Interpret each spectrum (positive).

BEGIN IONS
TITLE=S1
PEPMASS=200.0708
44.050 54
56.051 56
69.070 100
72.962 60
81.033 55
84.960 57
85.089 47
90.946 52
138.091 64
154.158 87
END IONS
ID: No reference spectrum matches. No formula scored well. Small ions: 138.091 C8H12NO+.

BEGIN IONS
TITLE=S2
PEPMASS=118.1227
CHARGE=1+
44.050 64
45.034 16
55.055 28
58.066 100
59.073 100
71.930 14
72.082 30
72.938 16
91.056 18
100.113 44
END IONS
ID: Tentatively N,N-Diethylethanolamine, CCN(CC)CCO (C6H15NO, [M+H]+). This spectrum alone may not be enough to confirm it. Confidence 0.55.
Annotated peaks: m/z 44.050 C2H6N+ (loss of C4H10O); m/z 58.066 C3H8N+ (loss of C3H8O); m/z 72.082 C4H10N+ (loss of C2H6O); m/z 100.113 C6H14N+ (loss of H2O)
Possible structures for C6H15NO [M+H]+ (probability): 55% N,N-Diethylethanolamine, CCN(CC)CCO; 45% not listed

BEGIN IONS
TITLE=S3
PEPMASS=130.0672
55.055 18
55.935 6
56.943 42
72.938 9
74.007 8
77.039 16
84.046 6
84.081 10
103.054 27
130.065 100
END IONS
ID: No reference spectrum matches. No formula scored well. Small ions: 84.081 C5H10N+, 77.039 C6H5+.

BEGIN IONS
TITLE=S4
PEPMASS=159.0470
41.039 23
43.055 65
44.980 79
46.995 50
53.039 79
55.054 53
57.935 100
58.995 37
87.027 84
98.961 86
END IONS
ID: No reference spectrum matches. No formula scored well. Small ions: 55.054 C4H7+, 53.039 C4H5+, 43.055 C3H7+, 41.039 C3H5+.

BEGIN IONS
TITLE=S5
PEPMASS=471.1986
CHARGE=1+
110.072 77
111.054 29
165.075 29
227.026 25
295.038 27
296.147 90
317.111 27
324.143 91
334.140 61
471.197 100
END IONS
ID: Ion formula probably C22H27N6O6+. Confidence 0.76.
Annotated peaks: m/z 110.072 C5H8N3+; m/z 165.075 C6H13O5+; m/z 296.147 C13H20N4O4+•; m/z 317.111 C14H15N5O4+•; m/z 324.143 C16H22NO6+; m/z 471.197 precursor
Possible structures for C22H26N6O6 [M+H]+ (probability): 39% NC(Cc1cnc[nH]1)C(=O)NC(Cc1c[nH]c2ccccc12)C(=O)NC(CCC(=O)O)C(=O)O; 10% NC(Cc1c[nH]c2ccccc12)C(=O)NC(Cc1cnc[nH]1)C(=O)NC(CCC(=O)O)C(=O)O; 6% Nc1nc2c(c(=O)[nH]1)C1CN(c3ccc(C(=O)NC(CCC(=O)O)C(=O)O)cc3)CCC1CN2; 45% not listed

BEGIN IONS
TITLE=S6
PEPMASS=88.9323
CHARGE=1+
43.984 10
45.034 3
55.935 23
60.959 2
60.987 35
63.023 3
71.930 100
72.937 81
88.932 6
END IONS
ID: Likely inorganic or metal-containing ion. Confidence 0.80.

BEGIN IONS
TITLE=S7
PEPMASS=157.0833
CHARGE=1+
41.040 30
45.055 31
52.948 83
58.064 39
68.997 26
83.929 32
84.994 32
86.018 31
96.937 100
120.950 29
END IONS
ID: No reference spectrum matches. No formula scored well.

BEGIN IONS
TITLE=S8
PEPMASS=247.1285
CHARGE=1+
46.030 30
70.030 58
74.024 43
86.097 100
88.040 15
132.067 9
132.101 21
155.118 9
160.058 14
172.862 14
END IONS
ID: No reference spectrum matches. No formula scored well. Small ions: 155.118 C8H15N2O+, 86.097 C5H12N+, 74.024 C2H4NO2+.

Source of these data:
Sample origin: Homo sapiens
Instrument: 6545 Q-TOF LC/MS
Project: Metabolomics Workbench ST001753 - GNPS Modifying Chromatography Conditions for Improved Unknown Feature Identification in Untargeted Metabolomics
